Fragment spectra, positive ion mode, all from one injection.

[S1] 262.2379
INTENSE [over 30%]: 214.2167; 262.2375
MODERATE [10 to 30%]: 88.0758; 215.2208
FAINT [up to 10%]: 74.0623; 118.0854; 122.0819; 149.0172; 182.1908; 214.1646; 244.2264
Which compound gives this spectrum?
C14H32NO3+; most likely C14H31NO3 as [M+H]+. No structure assigned. Retention time: 4.7 min.
Candidates for C14H31NO3 [M+H]+, with the chance of each: N,N-bis(2-hydroxyethyl)decan-1-amine oxide, CCCCCCCCCC[N+]([O-])(CCO)CCO (35%); something else (65%)
Peak formulas, by exact mass: m/z 88.0758 C4H10NO+; m/z 118.0854 C5H12NO2+; m/z 214.2167 C13H28NO+ (loss of CH4O2); m/z 244.2264 C14H30NO2+ (loss of H2O); m/z 262.2375 precursor

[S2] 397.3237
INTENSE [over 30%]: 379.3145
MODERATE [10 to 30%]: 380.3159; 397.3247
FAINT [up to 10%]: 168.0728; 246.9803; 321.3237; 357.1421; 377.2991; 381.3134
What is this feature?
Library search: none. Formula candidates: C24H46O2P+ (45% of fragment height). Mass differences fit H2O to 379.3145. Retention time: 6.2 min.

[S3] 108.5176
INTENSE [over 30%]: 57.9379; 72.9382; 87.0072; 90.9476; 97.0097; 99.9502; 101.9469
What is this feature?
Likely inorganic or metal-containing ion. A better scan would help confirm this. Retention time: 12.3 min.

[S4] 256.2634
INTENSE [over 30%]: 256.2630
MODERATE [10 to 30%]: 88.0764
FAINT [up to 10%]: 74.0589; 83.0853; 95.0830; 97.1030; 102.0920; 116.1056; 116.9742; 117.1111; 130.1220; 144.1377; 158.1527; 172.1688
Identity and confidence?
Likely Palmitamide, CCCCCCCCCCCCCCCC(N)=O or a close isomer (C16H33NO, [M+H]+). Retention time: 7.9 min.
Candidates for C16H33NO [M+H]+, with the chance of each: Palmitamide, CCCCCCCCCCCCCCCC(N)=O (75%); something else (25%)
Peak formulas, by exact mass: m/z 83.0853 C6H11+; m/z 88.0764 C4H10NO+; m/z 102.0920 C5H12NO+; m/z 130.1220 C7H16NO+; m/z 144.1377 C8H18NO+; m/z 172.1688 C10H22NO+ (loss of C6H12); m/z 256.2630 precursor

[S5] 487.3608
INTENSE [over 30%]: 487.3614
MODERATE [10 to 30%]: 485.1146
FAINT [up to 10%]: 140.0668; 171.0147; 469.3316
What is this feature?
The ion is C25H52NaO7+. This ion alone may not settle the call. Retention time: 7.9 min.

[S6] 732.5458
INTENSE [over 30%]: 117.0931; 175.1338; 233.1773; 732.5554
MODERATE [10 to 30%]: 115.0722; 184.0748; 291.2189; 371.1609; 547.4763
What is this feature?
Ion formula probably C36H78NO13+. Retention time: 6.4 min.
Peak formulas, by exact mass: m/z 175.1338 C9H19O3+; m/z 184.0748 C12H10NO+; m/z 233.1773 C15H23NO+•; m/z 291.2189 C18H29NO2+•; m/z 732.5554 precursor

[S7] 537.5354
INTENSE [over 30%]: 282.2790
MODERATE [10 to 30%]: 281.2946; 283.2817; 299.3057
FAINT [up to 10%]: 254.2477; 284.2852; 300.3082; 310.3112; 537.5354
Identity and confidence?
Tentatively N-[2-(hexadecanoylamino)ethyl]hexadecanamide, CCCCCCCCCCCCCCCC(=O)NCCNC(=O)CCCCCCCCCCCCCCC or a related isomer (C34H68N2O2, [M+H]+). Likely class: Fatty Acyls. Retention time: 11.6 min.
Candidates for C34H68N2O2 [M+H]+, with the chance of each: N-[2-(hexadecanoylamino)ethyl]hexadecanamide, CCCCCCCCCCCCCCCC(=O)NCCNC(=O)CCCCCCCCCCCCCCC (68%); something else (32%)
Peak formulas, by exact mass: m/z 281.2946 C18H37N2+; m/z 282.2790 C18H36NO+; m/z 299.3057 C18H39N2O+; m/z 537.5354 precursor

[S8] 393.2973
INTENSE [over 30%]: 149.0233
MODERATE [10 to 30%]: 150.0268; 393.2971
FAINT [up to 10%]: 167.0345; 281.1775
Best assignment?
C22H42NaO4+; most likely C22H42O4 as [M+Na]+. No structure assigned. Retention time: 9.4 min.

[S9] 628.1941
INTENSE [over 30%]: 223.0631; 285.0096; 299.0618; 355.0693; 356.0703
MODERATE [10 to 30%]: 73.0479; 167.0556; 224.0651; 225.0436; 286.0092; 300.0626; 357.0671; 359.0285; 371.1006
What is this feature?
Likely siloxane background ion. Retention time: 9.2 min.

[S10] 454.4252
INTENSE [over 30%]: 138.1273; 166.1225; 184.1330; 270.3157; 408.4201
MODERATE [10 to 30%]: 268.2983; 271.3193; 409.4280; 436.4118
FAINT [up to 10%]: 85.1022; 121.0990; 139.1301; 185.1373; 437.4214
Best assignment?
Tentatively 10-(octadecylamino)-10-oxodecanoic acid, CCCCCCCCCCCCCCCCCCNC(=O)CCCCCCCCC(=O)O or a related isomer (C28H55NO3, [M+H]+). Retention time: 9.3 min.
Candidates for C28H55NO3 [M+H]+, with the chance of each: 10-(octadecylamino)-10-oxodecanoic acid, CCCCCCCCCCCCCCCCCCNC(=O)CCCCCCCCC(=O)O (69%); something else (31%)
Peak formulas, by exact mass: m/z 85.1022 C6H13+; m/z 138.1273 C9H16N+; m/z 166.1225 C10H16NO+; m/z 184.1330 C10H18NO2+; m/z 270.3157 C18H40N+; m/z 408.4201 C27H54NO+ (loss of CH2O2)

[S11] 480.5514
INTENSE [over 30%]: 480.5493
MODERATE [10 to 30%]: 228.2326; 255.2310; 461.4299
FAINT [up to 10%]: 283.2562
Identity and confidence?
Ion formula probably C33H70N+. Retention time: 9.4 min.

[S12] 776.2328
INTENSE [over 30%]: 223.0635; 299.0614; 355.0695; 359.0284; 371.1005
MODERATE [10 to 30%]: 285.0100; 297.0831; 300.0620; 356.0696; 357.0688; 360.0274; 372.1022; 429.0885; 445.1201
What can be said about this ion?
Likely siloxane background ion. Retention time: 10.1 min.

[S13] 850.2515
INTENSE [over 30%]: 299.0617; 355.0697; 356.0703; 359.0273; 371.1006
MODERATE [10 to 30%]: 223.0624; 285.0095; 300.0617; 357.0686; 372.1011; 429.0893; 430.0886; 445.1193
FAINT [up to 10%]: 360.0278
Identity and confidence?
Likely siloxane background ion. Retention time: 10.6 min.

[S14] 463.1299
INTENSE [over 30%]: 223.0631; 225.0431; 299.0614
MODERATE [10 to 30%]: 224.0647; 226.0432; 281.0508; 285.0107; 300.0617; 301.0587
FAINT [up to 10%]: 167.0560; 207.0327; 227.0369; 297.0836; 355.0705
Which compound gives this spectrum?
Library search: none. No confident formula. Retention time: 7.9 min.

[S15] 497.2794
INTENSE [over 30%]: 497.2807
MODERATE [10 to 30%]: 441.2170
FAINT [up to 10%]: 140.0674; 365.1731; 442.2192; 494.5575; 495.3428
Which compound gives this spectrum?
[M+Na]+ of C28H43O4P; best candidate, uncertain: bis(2,4-ditert-butylphenyl) hydrogen phosphate, CC(C)(C)c1ccc(OP(=O)(O)Oc2ccc(C(C)(C)C)cc2C(C)(C)C)c(C(C)(C)C)c1. Likely class: Organic phosphoric acids and derivatives. This ion alone may not settle the call. Retention time: 8.1 min.
Peak formulas, by exact mass: m/z 441.2170 C24H35NaO4P+ (loss of C4H8); m/z 497.2807 precursor

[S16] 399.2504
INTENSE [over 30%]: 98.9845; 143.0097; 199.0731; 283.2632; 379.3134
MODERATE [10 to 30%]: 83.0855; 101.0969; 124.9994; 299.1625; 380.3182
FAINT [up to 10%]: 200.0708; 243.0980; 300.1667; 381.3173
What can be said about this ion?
[M+H]+ of C18H39O7P, probably Tri(butoxyethyl)phosphate, CCCCOCCOP(=O)(OCCOCCCC)OCCOCCCC. Retention time: 6.9 min.
Candidates for C18H39O7P [M+H]+, with the chance of each: Tri(butoxyethyl)phosphate, CCCCOCCOP(=O)(OCCOCCCC)OCCOCCCC (86%); something else (14%)
Peak formulas, by exact mass: m/z 83.0855 C6H11+; m/z 98.9845 H4O4P+; m/z 101.0969 C6H13O+ from *CCOCCCC; m/z 124.9994 C2H6O4P+; m/z 143.0097 C2H8O5P+; m/z 199.0731 C6H16O5P+; m/z 299.1625 C12H28O6P+ from *OP(=O)(OCCOCCCC)OCCOCCCC

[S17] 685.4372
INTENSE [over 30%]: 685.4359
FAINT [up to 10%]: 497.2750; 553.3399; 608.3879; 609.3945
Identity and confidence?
Ion formula probably C42H63NaO4P+. This ion alone may not settle the call. Retention time: 11.4 min.

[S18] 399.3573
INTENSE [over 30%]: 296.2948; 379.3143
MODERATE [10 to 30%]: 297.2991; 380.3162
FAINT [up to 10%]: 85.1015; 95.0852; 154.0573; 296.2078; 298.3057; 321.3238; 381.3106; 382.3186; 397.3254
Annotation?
Likely pendecamaine, CCCCCCCCCCCCCCCC(=O)NCCC[N+](C)(C)CC(=O)[O-] or a close isomer (C23H46N2O3, [M+H]+). Much of the strong signal is not assigned to this ion. Retention time: 6.6 min.

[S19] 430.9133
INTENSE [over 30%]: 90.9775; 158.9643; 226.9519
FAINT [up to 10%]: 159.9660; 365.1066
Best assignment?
Likely inorganic or metal-containing ion. Retention time: 12.2 min.

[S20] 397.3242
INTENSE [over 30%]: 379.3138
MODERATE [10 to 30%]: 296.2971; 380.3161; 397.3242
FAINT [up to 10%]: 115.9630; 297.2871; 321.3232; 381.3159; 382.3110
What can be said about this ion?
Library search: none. Formula candidates: C23H45N2OS+ (53% of fragment height). Mass differences fit H2O to 379.3138. Retention time: 6.6 min.

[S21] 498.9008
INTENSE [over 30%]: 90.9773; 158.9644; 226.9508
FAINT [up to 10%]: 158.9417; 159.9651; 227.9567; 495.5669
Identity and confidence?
Reads as salt cluster ion (C7H3O10F6Na6+). Retention time: 12.2 min.

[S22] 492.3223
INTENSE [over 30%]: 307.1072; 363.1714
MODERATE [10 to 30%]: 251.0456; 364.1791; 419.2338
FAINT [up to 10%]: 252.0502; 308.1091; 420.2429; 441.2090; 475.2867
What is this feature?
[M+NH4]+ of C28H43O4P; best candidate, uncertain: bis(2,4-ditert-butylphenyl) hydrogen phosphate, CC(C)(C)c1ccc(OP(=O)(O)Oc2ccc(C(C)(C)C)cc2C(C)(C)C)c(C(C)(C)C)c1. Retention time: 8.1 min.
Candidates for C28H43O4P [M+NH4]+, with the chance of each: bis(2,4-ditert-butylphenyl) hydrogen phosphate, CC(C)(C)c1ccc(OP(=O)(O)Oc2ccc(C(C)(C)C)cc2C(C)(C)C)c(C(C)(C)C)c1 (63%); bis(2,6-ditert-butylphenyl) hydrogen phosphate, CC(C)(C)c1cccc(C(C)(C)C)c1OP(=O)(O)Oc1c(C(C)(C)C)cccc1C(C)(C)C (4%); bis(3,5-ditert-butylphenyl) hydrogen phosphate, CC(C)(C)c1cc(OP(=O)(O)Oc2cc(C(C)(C)C)cc(C(C)(C)C)c2)cc(C(C)(C)C)c1 (3%); something else (30%)
Peak formulas, by exact mass: m/z 251.0456 C12H12O4P+; m/z 363.1714 C20H28O4P+; m/z 364.1791 C20H29O4P+•; m/z 419.2338 C24H36O4P+ (loss of C4H11N)

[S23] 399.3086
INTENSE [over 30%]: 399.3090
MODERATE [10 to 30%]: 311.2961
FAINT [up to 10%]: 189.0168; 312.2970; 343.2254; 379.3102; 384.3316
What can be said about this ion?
Tentatively 2-[2-[2-(2-tridecoxyethoxy)ethoxy]ethoxy]ethanol, CCCCCCCCCCCCCOCCOCCOCCOCCO or a related isomer (C21H44O5, [M+Na]+). Likely class: Organooxygen compounds. This ion alone may not settle the call. Retention time: 7.8 min.
Peak formulas, by exact mass: m/z 311.2961 C20H39O2+ (loss of CH5NaO3); m/z 399.3090 precursor

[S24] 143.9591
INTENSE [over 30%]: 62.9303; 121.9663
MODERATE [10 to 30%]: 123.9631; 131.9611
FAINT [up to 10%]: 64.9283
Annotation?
Likely inorganic or metal-containing ion. Retention time: 11.1 min.

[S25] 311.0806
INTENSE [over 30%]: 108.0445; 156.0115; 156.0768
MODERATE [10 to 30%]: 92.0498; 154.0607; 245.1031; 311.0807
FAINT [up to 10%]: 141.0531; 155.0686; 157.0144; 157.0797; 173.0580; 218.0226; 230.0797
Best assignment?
[M+H]+ of C12H14N4O4S, probably Sulfadimethoxine, COc1cc(NS(=O)(=O)c2ccc(N)cc2)nc(OC)n1. Likely class: Benzene and substituted derivatives. Retention time: 4.1 min.
Candidates for C12H14N4O4S [M+H]+, with the chance of each: Sulfadimethoxine, COc1cc(NS(=O)(=O)c2ccc(N)cc2)nc(OC)n1 (79%); sulphamoprine, COc1cc(OC)nc(NS(=O)(=O)c2ccc(N)cc2)n1 (9%); Sulfadoxine, COc1ncnc(NS(=O)(=O)c2ccc(N)cc2)c1OC (5%); something else (7%)
Peak formulas, by exact mass: m/z 92.0498 C6H6N+ from *c1ccc(N)cc1; m/z 108.0445 C6H6NO+; m/z 154.0607 C6H8N3O2+ from *Nc1cc(OC)nc(OC)n1; m/z 156.0115 C6H6NO2S+ from *S(=O)(=O)c1ccc(N)cc1; m/z 156.0768 C6H10N3O2+ from *Nc1cc(OC)nc(OC)n1; m/z 218.0226 C6H8N3O4S+ from *S(=O)(=O)Nc1cc(OC)nc(OC)n1; m/z 245.1031 C12H13N4O2+ (loss of H2O2S); m/z 311.0807 precursor

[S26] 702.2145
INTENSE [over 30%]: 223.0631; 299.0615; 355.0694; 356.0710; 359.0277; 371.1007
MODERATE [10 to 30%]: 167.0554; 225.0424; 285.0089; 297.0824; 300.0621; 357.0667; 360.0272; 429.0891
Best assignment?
Likely siloxane background ion. Retention time: 9.6 min.

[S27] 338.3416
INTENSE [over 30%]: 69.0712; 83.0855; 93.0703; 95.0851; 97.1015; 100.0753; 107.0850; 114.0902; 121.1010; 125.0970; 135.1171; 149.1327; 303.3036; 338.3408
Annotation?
C22H44NO+; most likely C22H43NO as [M+H]+. No structure assigned. Retention time: 9.3 min.
Peak formulas, by exact mass: m/z 83.0855 C6H11+; m/z 93.0703 C7H9+; m/z 95.0851 C7H11+; m/z 97.1015 C7H13+; m/z 100.0753 C5H10NO+; m/z 107.0850 C8H11+; m/z 121.1010 C9H13+; m/z 125.0970 C8H13O+; m/z 135.1171 C10H15+; m/z 149.1327 C11H17+; m/z 303.3036 C22H39+ (loss of H2O + NH3); m/z 338.3408 precursor

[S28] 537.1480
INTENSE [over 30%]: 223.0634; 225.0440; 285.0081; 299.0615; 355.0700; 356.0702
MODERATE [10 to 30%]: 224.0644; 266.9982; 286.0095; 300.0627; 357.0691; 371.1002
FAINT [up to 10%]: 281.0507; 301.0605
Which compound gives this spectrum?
Likely siloxane background ion. Retention time: 8.6 min.

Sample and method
Acquired on: maXis
Preparation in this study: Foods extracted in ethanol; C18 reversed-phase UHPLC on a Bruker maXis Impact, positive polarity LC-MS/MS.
Run type: standard
Material: standard mix
Method: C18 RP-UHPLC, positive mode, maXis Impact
Study: FOOD Project - Plate 1
